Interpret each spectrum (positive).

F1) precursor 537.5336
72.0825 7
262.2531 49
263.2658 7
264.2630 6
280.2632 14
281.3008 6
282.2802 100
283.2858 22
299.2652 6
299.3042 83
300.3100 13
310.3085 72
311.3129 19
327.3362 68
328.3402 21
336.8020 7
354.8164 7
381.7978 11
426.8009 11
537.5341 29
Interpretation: Ion formula probably C34H69N2O2+. This scan alone may not settle the call. Eluted at 661 s.

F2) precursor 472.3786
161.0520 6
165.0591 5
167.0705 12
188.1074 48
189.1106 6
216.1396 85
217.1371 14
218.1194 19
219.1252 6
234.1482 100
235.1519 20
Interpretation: Ion formula probably C30H50NO3+. Eluted at 642 s.
Assigned peaks: 234.1482 C14H20NO2+; 188.1074 C12H14NO+; 167.0705 C9H11O3+

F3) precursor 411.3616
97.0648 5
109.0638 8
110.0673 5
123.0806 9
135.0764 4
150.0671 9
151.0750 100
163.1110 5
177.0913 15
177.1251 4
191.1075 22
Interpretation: Ion formula probably C29H47O+. Another ion of the same compound would help confirm this. Some main peaks are unassigned, so the spectrum may be mixed. Eluted at 652 s.

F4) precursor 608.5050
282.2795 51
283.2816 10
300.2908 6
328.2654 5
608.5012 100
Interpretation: Ion C38H67NNaO3+, likely [M+Na]+ of C38H67NO3; structure open. Likely class: Fatty Acyls. Another ion of the same compound would help confirm this. Eluted at 683 s.
Assigned peaks: 608.5012 C38H67NNaO3+ (precursor); 300.2908 C18H38NO2+; 282.2795 C18H36NO+

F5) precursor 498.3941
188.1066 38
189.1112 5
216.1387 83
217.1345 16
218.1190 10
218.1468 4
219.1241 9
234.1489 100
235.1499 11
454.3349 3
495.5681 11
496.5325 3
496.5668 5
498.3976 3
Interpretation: Ion formula probably C32H52NO3+. Eluted at 644 s.
Assigned peaks: 498.3976 C32H52NO3+ (precursor); 234.1489 C14H20NO2+; 216.1387 C14H18NO+; 188.1066 C12H14NO+

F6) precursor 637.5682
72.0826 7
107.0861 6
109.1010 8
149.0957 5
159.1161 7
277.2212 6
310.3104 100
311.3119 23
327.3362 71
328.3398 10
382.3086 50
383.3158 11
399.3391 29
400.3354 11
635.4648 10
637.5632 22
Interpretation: By mass alone: 159.1161 C12H15+, 109.1010 C8H13+, 107.0861 C8H11+. Eluted at 654 s.

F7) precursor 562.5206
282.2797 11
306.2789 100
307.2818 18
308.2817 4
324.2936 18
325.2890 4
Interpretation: Ion C36H68NO3+, likely [M+H]+ of C36H67NO3; structure open. Eluted at 710 s.
Assigned peaks: 306.2789 C20H36NO+; 282.2797 C18H36NO+
Chance of each structure for C36H67NO3 [M+H]+: CCCCCC=CCC=CCCCCCCCC(=O)NCCOC(=O)CCCCCCCCCCCCCCC (in silico), p=0.09; 2-(hexadecanoylamino)ethyl (9Z,12Z)-octadeca-9,12-dienoate, CCCCCC=CCC=CCCCCCCCC(=O)OCCNC(=O)CCCCCCCCCCCCCCC, p=0.08; N-hexadecanoyl-N-(2-hydroxyethyl)octadeca-9,12-dienamide, CCCCCC=CCC=CCCCCCCCC(=O)N(CCO)C(=O)CCCCCCCCCCCCCCC, p=0.04; other, p=0.79

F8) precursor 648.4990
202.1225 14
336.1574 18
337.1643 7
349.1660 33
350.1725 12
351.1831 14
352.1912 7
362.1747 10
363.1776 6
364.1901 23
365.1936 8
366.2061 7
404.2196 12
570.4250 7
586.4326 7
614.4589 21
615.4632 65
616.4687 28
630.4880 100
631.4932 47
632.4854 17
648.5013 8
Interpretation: Ion formula probably C42H66NO4+. Eluted at 646 s.
Assigned peaks: 648.5013 C42H66NO4+ (precursor); 630.4880 C42H64NO3+ loss of H2O; 615.4632 C41H61NO3+•; 614.4589 C41H60NO3+ loss of CH6O; 366.2061 C23H28NO3+; 364.1901 C23H26NO3+; 352.1912 C22H26NO3+; 351.1831 C22H25NO3+•; 349.1660 C22H23NO3+•; 202.1225 C13H16NO+

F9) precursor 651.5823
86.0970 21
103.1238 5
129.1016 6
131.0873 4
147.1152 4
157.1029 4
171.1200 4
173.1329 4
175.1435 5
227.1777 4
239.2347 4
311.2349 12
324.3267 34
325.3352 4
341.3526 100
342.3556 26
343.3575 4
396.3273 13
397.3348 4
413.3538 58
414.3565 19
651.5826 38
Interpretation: Tentative formulas, best first: C43H75N2O2+ 0.77. The first would be C43H74N2O2 as [M+H]+. Under C43H75N2O2+: main product ions: 413.3538 C27H45N2O+, 396.3273 C27H42NO+, 341.3526 C21H45N2O+, 324.3267 C21H42NO+, 175.1435 C8H19N2O2+, 173.1329 C13H17+, 129.1016 C6H13N2O+, 103.1238 C5H15N2+, 86.0970 C5H12N+. Eluted at 661 s.

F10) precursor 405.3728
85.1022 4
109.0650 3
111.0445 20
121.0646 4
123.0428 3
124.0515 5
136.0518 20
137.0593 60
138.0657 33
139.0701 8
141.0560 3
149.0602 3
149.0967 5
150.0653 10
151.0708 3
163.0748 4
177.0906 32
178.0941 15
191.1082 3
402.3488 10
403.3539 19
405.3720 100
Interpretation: [M+H]+ of C27H48O2; a weak lead is 5-henicosylbenzene-1,3-diol, CCCCCCCCCCCCCCCCCCCCCc1cc(O)cc(O)c1 or something close to it. Eluted at 636 s.

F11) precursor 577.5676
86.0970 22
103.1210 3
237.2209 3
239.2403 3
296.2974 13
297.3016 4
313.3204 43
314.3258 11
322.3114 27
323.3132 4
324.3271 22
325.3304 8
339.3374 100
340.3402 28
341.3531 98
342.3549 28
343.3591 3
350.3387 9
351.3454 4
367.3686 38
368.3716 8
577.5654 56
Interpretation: Ion C37H73N2O2+, likely [M+H]+ of C37H72N2O2; structure open. Eluted at 674 s.
Assigned peaks: 577.5654 C37H73N2O2+ (precursor); 367.3686 C23H47N2O+; 341.3531 C21H45N2O+; 339.3374 C21H43N2O+; 324.3271 C21H42NO+; 322.3114 C21H40NO+; 313.3204 C19H41N2O+; 86.0970 C5H12N+
Chance of each structure for C37H72N2O2 [M+H]+: CCCCCCC=CCCCCCCCC(=O)NCCCCCNC(=O)CCCCCCCCCCCCCCC (in silico), p=0.21; other, p=0.79

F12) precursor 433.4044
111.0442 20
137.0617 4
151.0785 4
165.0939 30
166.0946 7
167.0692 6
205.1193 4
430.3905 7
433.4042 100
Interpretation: Ion formula probably C29H53O2+. This scan alone may not settle the call. Eluted at 664 s.

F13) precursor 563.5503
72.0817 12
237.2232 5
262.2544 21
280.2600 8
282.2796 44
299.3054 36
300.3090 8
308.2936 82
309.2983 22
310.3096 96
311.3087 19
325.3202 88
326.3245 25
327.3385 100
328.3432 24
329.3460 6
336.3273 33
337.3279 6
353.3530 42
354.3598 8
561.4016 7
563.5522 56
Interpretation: Ion C36H71N2O2+, likely [M+H]+ of C36H70N2O2; structure open. Eluted at 666 s.
Assigned peaks: 563.5522 C36H71N2O2+ (precursor); 353.3530 C22H45N2O+; 336.3273 C22H42NO+; 327.3385 C20H43N2O+; 325.3202 C20H41N2O+; 310.3096 C20H40NO+; 308.2936 C20H38NO+; 299.3054 C18H39N2O+; 282.2796 C18H36NO+; 72.0817 C4H10N+
Chance of each structure for C36H70N2O2 [M+H]+: CCCCCCC=CCCCCCCCC(=O)NCCCCNC(=O)CCCCCCCCCCCCCCC (in silico), p=0.14; N-[2-(hexadecanoylamino)ethyl]octadec-9-enamide, CCCCCCCCC=CCCCCCCCC(=O)NCCNC(=O)CCCCCCCCCCCCCCC, p=0.08; CCCCCCCCC=CCCCCCCCC(=O)NCCCCNC(=O)CCCCCCCCCCCCC (in silico), p=0.06; other, p=0.72

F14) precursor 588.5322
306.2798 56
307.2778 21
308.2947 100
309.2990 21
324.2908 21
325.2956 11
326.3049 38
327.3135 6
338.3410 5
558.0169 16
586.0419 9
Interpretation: Ion C38H70NO3+, likely [M+H]+ of C38H69NO3; structure open. Eluted at 712 s.
Assigned peaks: 338.3410 C22H44NO+; 326.3049 C20H40NO2+; 324.2908 C20H38NO2+; 308.2947 C20H38NO+; 306.2798 C20H36NO+
Chance of each structure for C38H69NO3 [M+H]+: CCCCCC=CCC=CCCCCCCCC(=O)NCCOC(=O)CCCCCCCC=CCCCCCCCC (in silico), p=0.14; other, p=0.86

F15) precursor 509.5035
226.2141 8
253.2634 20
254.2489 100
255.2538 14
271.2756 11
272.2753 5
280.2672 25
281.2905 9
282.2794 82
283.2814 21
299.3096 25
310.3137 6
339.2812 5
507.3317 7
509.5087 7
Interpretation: Tentative formulas, best first: C32H65N2O2+ 0.41. Eluted at 671 s.

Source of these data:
Source given for the study: food metagenome
Instrument: maXis
This injection: setting: solid material, frozen; extract: ethanol-water (19:1); material: Grain_mixtures_zoo_foods_corn_base; method: C18 reverse phase UHPLC, ESI positive, Bruker maXis impact HD; food category: food_source_complex
Dataset: GFOP - Food - Beverage - Data set 1
Tags: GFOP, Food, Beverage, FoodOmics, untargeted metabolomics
